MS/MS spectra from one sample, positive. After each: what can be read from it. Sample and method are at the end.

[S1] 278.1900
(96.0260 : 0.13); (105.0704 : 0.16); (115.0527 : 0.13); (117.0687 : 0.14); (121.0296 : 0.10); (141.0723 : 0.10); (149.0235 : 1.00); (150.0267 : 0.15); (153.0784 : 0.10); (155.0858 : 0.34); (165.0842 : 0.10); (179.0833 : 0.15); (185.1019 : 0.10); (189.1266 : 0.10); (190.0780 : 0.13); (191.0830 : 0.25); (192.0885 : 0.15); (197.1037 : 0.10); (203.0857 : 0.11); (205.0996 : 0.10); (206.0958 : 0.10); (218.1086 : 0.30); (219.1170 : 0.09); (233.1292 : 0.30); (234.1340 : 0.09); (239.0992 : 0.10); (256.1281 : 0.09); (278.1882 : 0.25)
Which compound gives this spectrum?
Ion formula C20H24N+; adduct and structure open. Much of the strong signal is not assigned to this ion. Elutes at 7.3 min.

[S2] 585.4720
(93.0724 : 0.06); (95.0847 : 0.15) (C7H11+); (109.1007 : 0.09) (C8H13+); (119.0865 : 0.08) (C9H11+); (123.1154 : 0.09) (C9H15+); (135.1169 : 0.11) (C10H15+); (137.0962 : 0.10) (C9H13O+); (137.1332 : 0.08) (C10H17+); (147.1162 : 0.09) (C11H15+); (149.1312 : 0.07) (C11H17+); (155.1068 : 0.07) (C9H15O2+); (159.1161 : 0.06) (C12H15+); (161.1319 : 0.08) (C12H17+); (179.1423 : 0.08) (C12H19O+); (217.1971 : 0.10); (243.2087 : 0.12) (C18H27+); (253.2167 : 0.06) (C16H29O2+); (261.2208 : 0.30) (C18H29O+); (279.2308 : 1.00) (C18H31O2+); (280.2335 : 0.28); (281.2303 : 0.06); (297.2398 : 0.15) (C18H33O3+); (301.1385 : 0.07); (547.3391 : 0.07); (547.8477 : 0.07); (567.4570 : 0.15) (C34H63O6+ (H2O lost)); (583.3577 : 0.12); (583.8558 : 0.14)
Annotation?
Best ion formula, uncertain: C34H65O7+. Elutes at 7.4 min.

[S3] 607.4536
(119.0791 : 0.03); (126.0863 : 0.03); (165.0915 : 0.21) (C10H13O2+); (166.0929 : 0.03); (200.0714 : 0.04); (293.2080 : 0.06) (C16H30NaO3+); (294.2271 : 0.04); (295.1793 : 0.03); (319.2225 : 0.03) (C18H32NaO3+); (327.2317 : 0.05) (C22H31O2+); (329.2100 : 0.04); (336.1193 : 0.04); (337.2355 : 0.43); (338.2401 : 0.06); (339.2289 : 0.03); (355.2390 : 0.04); (356.2386 : 0.03); (397.2666 : 0.03); (429.3746 : 0.03); (452.2791 : 0.03); (529.4375 : 0.03); (536.9612 : 0.03); (569.3562 : 0.09); (569.8721 : 0.03); (605.3682 : 0.14); (605.4376 : 0.03); (605.8711 : 0.08); (607.4540 : 1.00) (C34H64NaO7+ (precursor))
What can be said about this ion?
Best ion formula, uncertain: C34H64NaO7+. Elutes at 7.4 min.

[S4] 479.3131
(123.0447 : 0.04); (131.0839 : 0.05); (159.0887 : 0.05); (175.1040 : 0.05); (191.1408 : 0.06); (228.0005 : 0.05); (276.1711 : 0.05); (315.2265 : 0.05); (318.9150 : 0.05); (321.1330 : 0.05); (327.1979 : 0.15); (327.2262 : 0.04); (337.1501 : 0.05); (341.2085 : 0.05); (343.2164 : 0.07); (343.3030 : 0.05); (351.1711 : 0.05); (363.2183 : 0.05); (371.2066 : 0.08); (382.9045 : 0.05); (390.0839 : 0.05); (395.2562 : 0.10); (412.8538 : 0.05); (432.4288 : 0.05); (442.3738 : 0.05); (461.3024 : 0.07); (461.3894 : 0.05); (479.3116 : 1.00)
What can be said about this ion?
Best ion formula, uncertain: C29H44NaO4+. This scan alone may not settle the call. Elutes at 7.6 min.

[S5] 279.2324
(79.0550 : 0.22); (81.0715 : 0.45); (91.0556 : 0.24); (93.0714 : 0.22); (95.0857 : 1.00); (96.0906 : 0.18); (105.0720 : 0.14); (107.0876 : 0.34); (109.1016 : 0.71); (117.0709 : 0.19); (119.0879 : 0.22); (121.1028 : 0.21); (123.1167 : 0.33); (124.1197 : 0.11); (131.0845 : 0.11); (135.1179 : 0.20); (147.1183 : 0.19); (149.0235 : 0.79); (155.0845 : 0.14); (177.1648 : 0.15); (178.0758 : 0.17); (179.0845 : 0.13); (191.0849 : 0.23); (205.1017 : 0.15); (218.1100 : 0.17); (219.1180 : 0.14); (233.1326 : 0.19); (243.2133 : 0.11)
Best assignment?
Ion formula C18H31O2+; adduct and structure open. Much of the strong signal is not assigned to this ion. Elutes at 7.7 min.

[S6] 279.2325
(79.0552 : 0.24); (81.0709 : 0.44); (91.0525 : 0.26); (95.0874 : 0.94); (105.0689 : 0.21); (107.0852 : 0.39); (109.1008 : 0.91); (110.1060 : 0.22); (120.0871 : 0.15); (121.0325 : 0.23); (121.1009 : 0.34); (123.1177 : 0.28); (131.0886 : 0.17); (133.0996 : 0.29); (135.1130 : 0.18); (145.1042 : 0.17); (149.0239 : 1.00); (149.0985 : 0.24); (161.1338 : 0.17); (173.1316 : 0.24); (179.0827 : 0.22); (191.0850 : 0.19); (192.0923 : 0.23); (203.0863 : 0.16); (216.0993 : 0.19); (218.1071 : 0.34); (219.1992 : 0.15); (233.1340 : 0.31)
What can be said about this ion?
Ion formula C18H31O2+; adduct and structure open. Much of the strong signal is not assigned to this ion. Elutes at 7.7 min.

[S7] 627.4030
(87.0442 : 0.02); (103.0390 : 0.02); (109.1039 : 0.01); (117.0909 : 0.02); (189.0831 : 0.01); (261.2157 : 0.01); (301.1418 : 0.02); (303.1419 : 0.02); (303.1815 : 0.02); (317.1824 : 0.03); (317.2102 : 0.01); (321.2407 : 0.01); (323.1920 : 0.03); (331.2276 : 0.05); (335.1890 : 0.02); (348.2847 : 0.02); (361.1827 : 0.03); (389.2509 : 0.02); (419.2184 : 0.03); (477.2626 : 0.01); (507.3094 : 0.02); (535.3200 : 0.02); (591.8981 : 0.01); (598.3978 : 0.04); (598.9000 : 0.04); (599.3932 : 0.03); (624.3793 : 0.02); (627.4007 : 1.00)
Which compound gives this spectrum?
Fragments with one fitting formula: 103.0390 C4H7O3+, 87.0442 C4H7O2+. Elutes at 7.7 min.

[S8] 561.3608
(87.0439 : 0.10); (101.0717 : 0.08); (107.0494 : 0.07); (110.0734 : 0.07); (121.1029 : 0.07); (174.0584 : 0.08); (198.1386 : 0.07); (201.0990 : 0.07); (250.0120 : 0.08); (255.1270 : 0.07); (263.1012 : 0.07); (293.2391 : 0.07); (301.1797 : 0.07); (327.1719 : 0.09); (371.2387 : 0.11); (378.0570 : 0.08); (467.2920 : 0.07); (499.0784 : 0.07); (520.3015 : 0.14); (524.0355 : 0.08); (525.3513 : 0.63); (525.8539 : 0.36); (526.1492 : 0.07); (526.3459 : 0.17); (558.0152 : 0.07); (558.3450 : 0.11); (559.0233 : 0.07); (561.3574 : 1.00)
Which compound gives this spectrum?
Fragments with one fitting formula: 101.0717 C4H9N2O+, 87.0439 C4H7O2+. Elutes at 7.8 min.

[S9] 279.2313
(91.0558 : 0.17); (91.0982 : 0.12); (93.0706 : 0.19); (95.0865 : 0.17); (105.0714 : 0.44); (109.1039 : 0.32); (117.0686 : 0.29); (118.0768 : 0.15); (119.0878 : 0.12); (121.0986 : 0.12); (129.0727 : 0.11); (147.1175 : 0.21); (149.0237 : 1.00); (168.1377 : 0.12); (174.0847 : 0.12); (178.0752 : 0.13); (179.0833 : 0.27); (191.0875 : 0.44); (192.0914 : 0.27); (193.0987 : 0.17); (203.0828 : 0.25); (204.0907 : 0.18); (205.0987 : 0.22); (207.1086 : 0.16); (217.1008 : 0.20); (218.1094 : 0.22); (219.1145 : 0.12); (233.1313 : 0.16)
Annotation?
Best ion formula, uncertain: C18H31O2+. Much of the strong signal is not assigned to this ion. Elutes at 7.8 min.

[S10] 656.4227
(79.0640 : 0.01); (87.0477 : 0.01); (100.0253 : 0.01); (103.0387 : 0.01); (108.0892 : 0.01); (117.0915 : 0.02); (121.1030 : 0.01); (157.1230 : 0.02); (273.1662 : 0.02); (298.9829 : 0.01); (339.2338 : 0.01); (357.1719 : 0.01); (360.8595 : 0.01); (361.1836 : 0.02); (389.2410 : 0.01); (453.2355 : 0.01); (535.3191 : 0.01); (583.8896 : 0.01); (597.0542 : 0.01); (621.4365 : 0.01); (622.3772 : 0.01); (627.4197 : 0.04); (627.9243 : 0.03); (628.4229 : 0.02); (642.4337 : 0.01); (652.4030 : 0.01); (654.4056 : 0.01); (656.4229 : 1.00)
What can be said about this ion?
Fragments with one fitting formula: 157.1230 C9H17O2+, 117.0915 C6H13O2+, 103.0387 C4H7O3+. Elutes at 7.9 min.

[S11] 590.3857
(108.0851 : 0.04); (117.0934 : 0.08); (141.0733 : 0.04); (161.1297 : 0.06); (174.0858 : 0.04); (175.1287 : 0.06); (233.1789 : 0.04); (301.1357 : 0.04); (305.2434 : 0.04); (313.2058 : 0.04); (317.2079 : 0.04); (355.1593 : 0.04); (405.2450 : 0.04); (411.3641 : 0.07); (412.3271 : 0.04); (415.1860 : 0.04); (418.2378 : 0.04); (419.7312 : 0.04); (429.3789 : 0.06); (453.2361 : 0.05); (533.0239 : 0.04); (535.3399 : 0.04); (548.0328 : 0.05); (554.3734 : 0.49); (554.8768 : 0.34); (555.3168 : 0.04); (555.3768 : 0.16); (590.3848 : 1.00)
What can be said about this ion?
Best ion formula, uncertain: C34H56NO5S+. Elutes at 8.0 min.

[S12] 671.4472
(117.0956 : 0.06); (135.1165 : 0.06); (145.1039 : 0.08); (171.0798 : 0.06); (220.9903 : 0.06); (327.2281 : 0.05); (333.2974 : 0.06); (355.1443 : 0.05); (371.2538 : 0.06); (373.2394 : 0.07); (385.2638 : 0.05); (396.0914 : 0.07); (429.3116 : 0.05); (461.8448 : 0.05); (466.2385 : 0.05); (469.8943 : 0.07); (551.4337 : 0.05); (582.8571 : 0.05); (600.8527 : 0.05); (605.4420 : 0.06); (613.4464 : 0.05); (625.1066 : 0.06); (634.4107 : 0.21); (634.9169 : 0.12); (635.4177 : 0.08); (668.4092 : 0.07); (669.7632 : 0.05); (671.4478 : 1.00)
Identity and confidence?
Fragments with one fitting formula: 135.1165 C10H15+. Elutes at 8.0 min.

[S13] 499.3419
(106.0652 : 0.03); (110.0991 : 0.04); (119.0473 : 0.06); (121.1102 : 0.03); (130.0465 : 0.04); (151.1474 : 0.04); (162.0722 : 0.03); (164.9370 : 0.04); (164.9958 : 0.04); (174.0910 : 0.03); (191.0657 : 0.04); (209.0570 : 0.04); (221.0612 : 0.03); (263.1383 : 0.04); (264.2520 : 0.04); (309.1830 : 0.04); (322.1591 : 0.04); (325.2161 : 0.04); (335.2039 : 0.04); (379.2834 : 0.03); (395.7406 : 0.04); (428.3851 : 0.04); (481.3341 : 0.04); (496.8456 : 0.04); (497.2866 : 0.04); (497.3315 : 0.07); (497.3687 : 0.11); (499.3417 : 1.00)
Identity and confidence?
Best ion formula, uncertain: C24H52O8P+. The call may need more than this one scan. Elutes at 8.1 min.

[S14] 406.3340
(113.0015 : 0.08); (122.8896 : 0.08); (125.1011 : 0.08); (140.1031 : 0.07); (147.1258 : 0.07); (151.0776 : 0.06); (155.0174 : 0.07); (157.9843 : 0.07); (203.1054 : 0.06) (C13H15O2+); (246.0610 : 0.07); (271.1199 : 0.07); (273.0743 : 0.06); (293.1170 : 0.06); (321.2136 : 0.06); (322.2168 : 0.11); (323.0933 : 0.07); (323.1970 : 0.07); (323.2256 : 0.06); (339.2267 : 0.15); (341.1998 : 0.07); (349.2260 : 0.06); (357.2314 : 0.08); (360.3274 : 1.00) (C24H42NO+ (CH2O2 lost)); (361.3272 : 0.28); (361.6613 : 0.07); (363.2130 : 0.08); (373.3072 : 0.06); (406.3364 : 0.35)
Which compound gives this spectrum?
Ion formula C25H44NO3+; adduct and structure open. This scan alone may not settle the call. Confidence 0.90. Elutes at 8.5 min.

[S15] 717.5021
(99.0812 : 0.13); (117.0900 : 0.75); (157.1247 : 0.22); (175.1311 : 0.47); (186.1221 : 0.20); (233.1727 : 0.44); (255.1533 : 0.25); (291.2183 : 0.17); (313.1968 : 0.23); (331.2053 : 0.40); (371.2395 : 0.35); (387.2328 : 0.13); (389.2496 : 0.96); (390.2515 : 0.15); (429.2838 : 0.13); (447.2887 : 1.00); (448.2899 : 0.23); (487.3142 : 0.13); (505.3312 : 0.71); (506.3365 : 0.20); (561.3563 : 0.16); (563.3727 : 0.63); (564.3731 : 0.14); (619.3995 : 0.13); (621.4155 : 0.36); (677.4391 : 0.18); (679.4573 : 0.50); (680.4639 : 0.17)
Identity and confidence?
Fragments with one fitting formula: 99.0812 C6H11O+. Elutes at 9.1 min.

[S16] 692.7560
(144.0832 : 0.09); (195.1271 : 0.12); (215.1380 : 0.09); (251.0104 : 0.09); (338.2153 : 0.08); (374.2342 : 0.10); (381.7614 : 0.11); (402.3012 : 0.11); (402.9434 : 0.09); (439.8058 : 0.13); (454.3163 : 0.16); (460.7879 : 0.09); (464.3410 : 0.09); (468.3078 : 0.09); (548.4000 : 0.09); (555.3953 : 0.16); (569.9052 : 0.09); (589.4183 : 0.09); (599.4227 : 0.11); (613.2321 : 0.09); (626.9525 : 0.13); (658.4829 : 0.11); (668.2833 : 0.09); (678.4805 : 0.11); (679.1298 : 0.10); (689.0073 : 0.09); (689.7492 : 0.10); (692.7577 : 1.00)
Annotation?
Best ion formula, uncertain: C15H5BrCl2KO20+. Elutes at 11.6 min.

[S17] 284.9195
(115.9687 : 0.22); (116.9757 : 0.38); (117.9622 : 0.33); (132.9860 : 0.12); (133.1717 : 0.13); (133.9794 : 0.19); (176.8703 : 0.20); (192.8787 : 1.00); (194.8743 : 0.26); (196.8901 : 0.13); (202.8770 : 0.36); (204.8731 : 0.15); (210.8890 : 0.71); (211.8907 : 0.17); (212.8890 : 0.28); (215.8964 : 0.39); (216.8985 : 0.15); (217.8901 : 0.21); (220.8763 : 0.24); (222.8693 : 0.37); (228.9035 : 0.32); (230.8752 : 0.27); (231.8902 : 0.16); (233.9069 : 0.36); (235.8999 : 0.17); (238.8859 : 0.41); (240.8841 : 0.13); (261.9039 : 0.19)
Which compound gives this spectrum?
Reads as inorganic or metal-containing ion. Confidence 0.80. Elutes at 13.3 min.

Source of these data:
Organism: Mus musculus
Acquired on: maXis
Study design: Fecal metabolomics of young male mice given human milk oligosaccharides or related oligosaccharides (2FL, 3SL, 6SL, GOS, pooled HMO) in drinking water. Feces were sampled before, during and after treatment to follow the metabolic effect over time.
Treatment stage: Post-treatment
Treatment: drinking water only (control)
Method: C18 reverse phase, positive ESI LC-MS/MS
Material: feces
Time: day after treatment: d18
Repository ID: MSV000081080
